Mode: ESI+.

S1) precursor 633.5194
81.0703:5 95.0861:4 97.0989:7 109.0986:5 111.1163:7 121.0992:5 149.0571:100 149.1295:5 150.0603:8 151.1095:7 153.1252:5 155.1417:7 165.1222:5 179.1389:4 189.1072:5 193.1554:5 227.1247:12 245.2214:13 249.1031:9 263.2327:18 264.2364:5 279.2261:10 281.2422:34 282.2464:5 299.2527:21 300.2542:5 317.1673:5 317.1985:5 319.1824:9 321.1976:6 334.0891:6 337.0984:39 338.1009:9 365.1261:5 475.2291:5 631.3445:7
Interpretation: Small ions: 111.1163 C8H15+, 97.0989 C7H13+. No confident formula. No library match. Elutes at 368 s.

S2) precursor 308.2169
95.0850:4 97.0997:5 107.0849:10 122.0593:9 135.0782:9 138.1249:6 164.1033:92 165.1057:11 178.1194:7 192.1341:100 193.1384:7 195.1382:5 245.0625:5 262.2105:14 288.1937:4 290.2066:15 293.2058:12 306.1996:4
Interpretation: Losses from the precursor: H2O to 290.2066, CH2O2 to 262.2105. Small ions: 97.0997 C7H13+. No confident formula. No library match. Elutes at 380 s.

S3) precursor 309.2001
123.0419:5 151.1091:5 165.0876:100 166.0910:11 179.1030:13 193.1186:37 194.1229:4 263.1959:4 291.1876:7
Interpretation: Formula candidates: C13H29N2O6+ 0.11. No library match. Elutes at 386 s.

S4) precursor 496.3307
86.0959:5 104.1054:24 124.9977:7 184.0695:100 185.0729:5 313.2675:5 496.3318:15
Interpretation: Small ions: 104.1054 C5H14NO+, 86.0959 C5H12N+. No confident formula. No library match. Elutes at 391 s.

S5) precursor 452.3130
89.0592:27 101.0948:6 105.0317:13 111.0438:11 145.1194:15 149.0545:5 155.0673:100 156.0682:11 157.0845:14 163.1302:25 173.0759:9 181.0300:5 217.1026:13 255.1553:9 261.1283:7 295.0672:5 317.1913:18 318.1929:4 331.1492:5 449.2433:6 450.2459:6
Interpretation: Small ions: 163.1302 C8H19O3+, 89.0592 C4H9O2+. Formula candidates: C24H42N3O5+ 0.10. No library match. Elutes at 400 s.

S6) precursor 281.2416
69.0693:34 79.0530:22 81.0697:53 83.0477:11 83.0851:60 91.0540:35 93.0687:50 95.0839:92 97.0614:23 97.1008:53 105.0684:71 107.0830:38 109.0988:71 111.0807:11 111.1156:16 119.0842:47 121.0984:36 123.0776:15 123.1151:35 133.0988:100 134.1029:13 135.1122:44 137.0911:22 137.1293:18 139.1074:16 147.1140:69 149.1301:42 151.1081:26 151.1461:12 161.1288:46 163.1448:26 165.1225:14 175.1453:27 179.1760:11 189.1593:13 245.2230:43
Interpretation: Small ions: 69.0693 C5H9+. No confident formula. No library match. Elutes at 404 s.

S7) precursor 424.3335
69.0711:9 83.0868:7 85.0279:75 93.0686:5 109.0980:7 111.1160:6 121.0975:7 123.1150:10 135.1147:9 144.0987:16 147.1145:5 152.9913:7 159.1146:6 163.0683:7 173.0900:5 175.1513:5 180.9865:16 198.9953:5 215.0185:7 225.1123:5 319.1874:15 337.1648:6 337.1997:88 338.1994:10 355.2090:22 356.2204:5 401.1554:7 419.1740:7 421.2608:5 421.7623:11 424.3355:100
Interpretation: Small ions: 111.1160 C8H15+, 83.0868 C6H11+, 69.0711 C5H9+. No confident formula. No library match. Elutes at 413 s.

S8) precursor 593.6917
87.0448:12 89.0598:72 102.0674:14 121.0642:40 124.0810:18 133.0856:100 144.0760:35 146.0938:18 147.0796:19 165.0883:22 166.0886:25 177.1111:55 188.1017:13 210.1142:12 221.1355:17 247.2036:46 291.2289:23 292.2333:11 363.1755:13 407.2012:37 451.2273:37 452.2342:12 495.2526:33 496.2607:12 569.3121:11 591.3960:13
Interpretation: Small ions: 89.0598 C4H9O2+, 87.0448 C4H7O2+. No confident formula. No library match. Elutes at 414 s.

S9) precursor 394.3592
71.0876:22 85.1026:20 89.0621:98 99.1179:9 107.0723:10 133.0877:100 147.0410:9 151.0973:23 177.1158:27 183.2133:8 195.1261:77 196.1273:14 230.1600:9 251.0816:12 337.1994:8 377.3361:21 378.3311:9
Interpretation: Small ions: 99.1179 C7H15+, 85.1026 C6H13+. No confident formula. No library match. Elutes at 453 s.

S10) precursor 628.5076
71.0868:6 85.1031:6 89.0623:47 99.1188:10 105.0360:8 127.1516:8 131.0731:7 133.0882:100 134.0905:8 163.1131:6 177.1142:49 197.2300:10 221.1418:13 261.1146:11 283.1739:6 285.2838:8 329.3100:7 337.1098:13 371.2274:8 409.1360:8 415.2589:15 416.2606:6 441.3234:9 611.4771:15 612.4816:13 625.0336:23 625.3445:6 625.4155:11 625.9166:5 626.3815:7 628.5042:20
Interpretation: Tentative composition C32H70NO10+. A better scan would help confirm this. Elutes at 470 s.
Peaks: 371.2274 C16H35O9+; 283.1739 C12H27O7+; 71.0868 C5H11+

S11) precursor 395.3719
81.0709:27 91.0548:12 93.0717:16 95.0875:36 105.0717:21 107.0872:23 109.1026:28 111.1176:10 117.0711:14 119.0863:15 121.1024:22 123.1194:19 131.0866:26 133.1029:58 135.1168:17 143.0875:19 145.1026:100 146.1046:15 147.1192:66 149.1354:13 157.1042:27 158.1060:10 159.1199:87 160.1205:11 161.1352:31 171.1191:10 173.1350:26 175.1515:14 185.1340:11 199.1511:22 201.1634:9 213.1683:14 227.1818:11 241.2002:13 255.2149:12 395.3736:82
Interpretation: Small ions: 135.1168 C10H15+, 121.1024 C9H13+, 111.1176 C8H15+, 81.0709 C6H9+. No confident formula. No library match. Elutes at 474 s.

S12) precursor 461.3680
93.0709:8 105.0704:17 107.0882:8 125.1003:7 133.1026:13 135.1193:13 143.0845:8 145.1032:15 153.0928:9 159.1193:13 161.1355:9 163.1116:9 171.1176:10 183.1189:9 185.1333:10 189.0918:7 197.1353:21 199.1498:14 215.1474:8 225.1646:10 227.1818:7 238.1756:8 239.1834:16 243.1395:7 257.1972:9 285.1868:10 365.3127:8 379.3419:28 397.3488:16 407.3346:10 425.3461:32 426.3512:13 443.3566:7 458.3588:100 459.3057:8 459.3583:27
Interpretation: Tentative composition C29H49O4+. A better scan would help confirm this. Much of the strong signal is not assigned to this ion. Elutes at 479 s.

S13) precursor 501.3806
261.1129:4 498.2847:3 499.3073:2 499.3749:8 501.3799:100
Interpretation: Tentative composition C26H54NaO7+. This ion alone may not settle the call. Elutes at 490 s.

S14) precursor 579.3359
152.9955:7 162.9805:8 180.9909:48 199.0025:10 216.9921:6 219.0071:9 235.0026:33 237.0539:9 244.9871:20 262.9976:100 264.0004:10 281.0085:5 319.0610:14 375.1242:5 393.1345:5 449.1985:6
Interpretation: Tentative composition C28H52O10P+. A better scan would help confirm this. Elutes at 495 s.

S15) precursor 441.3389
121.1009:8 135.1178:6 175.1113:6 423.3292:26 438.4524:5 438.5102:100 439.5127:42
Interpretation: Tentative composition C29H45O3+. A better scan would help confirm this. Much of the strong signal is not assigned to this ion. Elutes at 496 s.

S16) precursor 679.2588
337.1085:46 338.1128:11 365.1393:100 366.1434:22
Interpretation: Formula candidates: C33H43O15+ 0.36; C31H44NaO15+ 0.11. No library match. Elutes at 510 s.

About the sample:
Organism or sample type: Homo sapiens
Instrument: maXis
Preparation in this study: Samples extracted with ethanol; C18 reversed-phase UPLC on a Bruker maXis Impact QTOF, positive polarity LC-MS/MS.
Material: feces
Clinical group: healthy late preterm infant
Method: C18 RP-UPLC maXis Impact positive mode
Accession: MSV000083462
